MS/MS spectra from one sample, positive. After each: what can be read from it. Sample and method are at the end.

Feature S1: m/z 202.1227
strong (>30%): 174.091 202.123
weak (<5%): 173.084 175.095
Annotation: Tentatively 6-ethoxy-2,4-dimethylquinoline, CCOc1ccc2nc(C)cc(C)c2c1 (C13H15NO, [M+H]+). Estimated probability 0.67. It comes off at 9.0 min.
Assigned peaks: 202.123 C13H16NO+ precursor; 174.091 C11H12NO+ loss of C2H4
Candidates for C13H15NO [M+H]+, with the chance of each: 6-ethoxy-2,4-dimethylquinoline, CCOc1ccc2nc(C)cc(C)c2c1 0.67; not listed 0.33

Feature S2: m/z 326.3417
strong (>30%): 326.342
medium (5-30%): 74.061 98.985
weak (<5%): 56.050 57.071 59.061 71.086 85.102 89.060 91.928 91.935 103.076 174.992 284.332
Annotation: Likely formula C21H43NO ([M+H]+, ion C21H44NO+). Estimated probability 0.79. It comes off at 9.1 min.
Assigned peaks: 326.342 C21H44NO+ precursor; 284.332 C19H42N+ loss of C2H2O; 85.102 C6H13+; 74.061 C3H8NO+; 71.086 C5H11+; 57.071 C4H9+; 56.050 C3H6N+
Candidates for C21H43NO [M+H]+, with the chance of each: N-methyl-N-octadecylacetamide, CCCCCCCCCCCCCCCCCCN(C)C(C)=O 0.06; N-nonadecylacetamide, CCCCCCCCCCCCCCCCCCCNC(C)=O 0.05; not listed 0.89

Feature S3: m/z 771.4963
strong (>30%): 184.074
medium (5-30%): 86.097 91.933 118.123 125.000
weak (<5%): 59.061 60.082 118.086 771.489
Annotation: Low-mass fragments fit 118.123 C6H16NO+, 86.097 C5H12N+. No confident formula. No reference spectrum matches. It comes off at 9.1 min.

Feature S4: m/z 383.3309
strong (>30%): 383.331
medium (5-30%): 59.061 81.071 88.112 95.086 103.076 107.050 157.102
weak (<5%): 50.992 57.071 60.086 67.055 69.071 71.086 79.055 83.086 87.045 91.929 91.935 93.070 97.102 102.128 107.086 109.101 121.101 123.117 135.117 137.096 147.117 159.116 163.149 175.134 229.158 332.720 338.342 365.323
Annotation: Ion formula C27H43O+; adduct and structure open. This scan alone may not settle the call. It comes off at 9.1 min.

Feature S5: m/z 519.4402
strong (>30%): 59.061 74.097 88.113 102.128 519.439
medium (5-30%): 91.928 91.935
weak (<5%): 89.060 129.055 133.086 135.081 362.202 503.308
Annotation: Ion formula probably C31H60NaO4+. This ion alone may not settle the call. Some main peaks are unassigned, so the spectrum may be mixed. It comes off at 9.1 min.

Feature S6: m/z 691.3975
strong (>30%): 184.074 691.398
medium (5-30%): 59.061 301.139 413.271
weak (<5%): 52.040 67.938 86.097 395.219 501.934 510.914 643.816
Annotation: Low-mass fragments fit 86.097 C5H12N+, 59.061 C2H7N2+. No confident formula. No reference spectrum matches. It comes off at 9.1 min.

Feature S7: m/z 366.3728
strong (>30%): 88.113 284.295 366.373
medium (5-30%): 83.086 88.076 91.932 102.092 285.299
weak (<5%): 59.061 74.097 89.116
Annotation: Likely formula C24H47NO ([M+H]+, ion C24H48NO+). Estimated probability 0.74. It comes off at 9.2 min.
Assigned peaks: 366.373 C24H48NO+ precursor; 284.295 C18H38NO+ loss of C6H10; 102.092 C5H12NO+; 88.113 C5H14N+; 88.076 C4H10NO+; 83.086 C6H11+; 74.097 C4H12N+
Candidates for C24H47NO [M+H]+, with the chance of each: N-cyclohexyloctadecanamide, CCCCCCCCCCCCCCCCCC(=O)NC1CCCCC1 0.30; amylamine-C19:1, CCCCCCCCC=CCCCCCCCCC(=O)NCCCCC 0.04; not listed 0.66

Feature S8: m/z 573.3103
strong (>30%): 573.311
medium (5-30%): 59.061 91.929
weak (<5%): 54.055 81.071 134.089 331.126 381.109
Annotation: Ion formula probably C34H47NaO4P+. This ion alone may not settle the call. It comes off at 9.2 min.

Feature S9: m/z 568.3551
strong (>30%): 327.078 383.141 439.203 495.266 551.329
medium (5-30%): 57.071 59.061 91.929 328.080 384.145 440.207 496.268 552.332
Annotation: Likely formula C34H47O4P ([M+NH4]+, ion C34H51NO4P+). Class: Organic phosphoric acids and derivatives. Estimated probability 0.89. It comes off at 9.3 min.
Assigned peaks: 551.329 C34H48O4P+ loss of NH3; 495.266 C30H40O4P+ loss of C4H11N; 439.203 C26H32O4P+ loss of C8H19N; 383.141 C22H24O4P+ loss of C12H27N; 327.078 C18H16O4P+; 57.071 C4H9+
Candidates for C34H47O4P [M+NH4]+, with the chance of each: bis(2,4-ditert-butylphenyl) phenyl phosphate, CC(C)(C)c1ccc(OP(=O)(Oc2ccccc2)Oc2ccc(C(C)(C)C)cc2C(C)(C)C)c(C(C)(C)C)c1 0.44; CC(C)(C)c1ccc(OP(=O)(Oc2ccc(C(C)(C)C)cc2)Oc2ccc(C(C)(C)C)cc2C(C)(C)C)cc1 (in silico) 0.04; not listed 0.52

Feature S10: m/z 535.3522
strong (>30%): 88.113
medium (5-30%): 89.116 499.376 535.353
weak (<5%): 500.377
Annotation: Neutral losses: HCl to 499.376. Low-mass fragments fit 88.113 C5H14N+. No confident formula. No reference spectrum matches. It comes off at 9.3 min.

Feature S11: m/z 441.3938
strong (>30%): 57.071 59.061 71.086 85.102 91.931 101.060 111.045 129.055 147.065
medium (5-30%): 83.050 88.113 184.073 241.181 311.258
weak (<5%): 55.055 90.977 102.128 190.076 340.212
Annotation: Likely formula C27H52O4 ([M+H]+, ion C27H53O4+). Estimated probability 0.90. It comes off at 9.3 min.
Assigned peaks: 311.258 C19H35O3+ loss of C8H18O; 241.181 C14H25O3+; 147.065 C6H11O4+; 129.055 C6H9O3+; 111.045 C6H7O2+; 101.060 C5H9O2+; 85.102 C6H13+; 83.050 C5H7O+; 71.086 C5H11+; 57.071 C4H9+; 55.055 C4H7+
Candidates for C27H52O4 [M+H]+, with the chance of each: CCCCCCCCCCCCCOC(=O)CCCCC(=O)OCCCCCCCC (in silico) 0.14; not listed 0.86

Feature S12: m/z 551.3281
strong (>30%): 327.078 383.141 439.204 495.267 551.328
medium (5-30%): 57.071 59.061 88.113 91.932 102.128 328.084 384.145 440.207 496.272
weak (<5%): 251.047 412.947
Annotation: Tentatively bis(2,4-ditert-butylphenyl) phenyl phosphate, CC(C)(C)c1ccc(OP(=O)(Oc2ccccc2)Oc2ccc(C(C)(C)C)cc2C(C)(C)C)c(C(C)(C)C)c1 (C34H47O4P, [M+H]+). Class: Organic phosphoric acids and derivatives. Estimated probability 0.68. It comes off at 9.4 min.
Assigned peaks: 551.328 C34H48O4P+ precursor; 495.267 C30H40O4P+ loss of C4H8; 439.204 C26H32O4P+ loss of C8H16; 383.141 C22H24O4P+ loss of C12H24; 327.078 C18H16O4P+; 57.071 C4H9+
Candidates for C34H47O4P [M+H]+, with the chance of each: bis(2,4-ditert-butylphenyl) phenyl phosphate, CC(C)(C)c1ccc(OP(=O)(Oc2ccccc2)Oc2ccc(C(C)(C)C)cc2C(C)(C)C)c(C(C)(C)C)c1 0.68; not listed 0.32

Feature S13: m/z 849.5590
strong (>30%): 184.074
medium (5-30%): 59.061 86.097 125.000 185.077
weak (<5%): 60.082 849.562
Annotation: Low-mass fragments fit 86.097 C5H12N+, 59.061 C2H7N2+. No confident formula. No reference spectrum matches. It comes off at 9.4 min.

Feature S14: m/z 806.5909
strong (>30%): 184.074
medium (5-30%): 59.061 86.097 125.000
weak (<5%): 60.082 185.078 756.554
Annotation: Tentatively the lipid PC 35:1;O2 (C43H84NO10P, [M+H]+). Estimated probability 0.57. It comes off at 9.5 min.
Assigned peaks: 756.554 C42H79NO8P+ loss of CH6O2; 125.000 C2H6O4P+; 86.097 C5H12N+

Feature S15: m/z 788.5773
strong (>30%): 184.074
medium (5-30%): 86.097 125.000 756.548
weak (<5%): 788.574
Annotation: Ion formula probably C43H83NO9P+. It comes off at 9.5 min.
Assigned peaks: 788.574 C43H83NO9P+ precursor; 125.000 C2H6O4P+; 86.097 C5H12N+

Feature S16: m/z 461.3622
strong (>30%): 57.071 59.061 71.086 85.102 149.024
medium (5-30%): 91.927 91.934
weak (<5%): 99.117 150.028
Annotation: Ion formula C29H49O4+; adduct and structure open. Class: Benzene and substituted derivatives. Estimated probability 1.00. It comes off at 9.5 min.
Assigned peaks: 149.024 C8H5O3+; 99.117 C7H15+; 85.102 C6H13+; 71.086 C5H11+; 57.071 C4H9+

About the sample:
Source: Homo sapiens
MS platform: Q-Exactive
Preparation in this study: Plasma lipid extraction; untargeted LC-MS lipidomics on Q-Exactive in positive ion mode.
Method: positive mode LC-MS, Q-Exactive
Material: plasma
Clinical group: normal control
Project: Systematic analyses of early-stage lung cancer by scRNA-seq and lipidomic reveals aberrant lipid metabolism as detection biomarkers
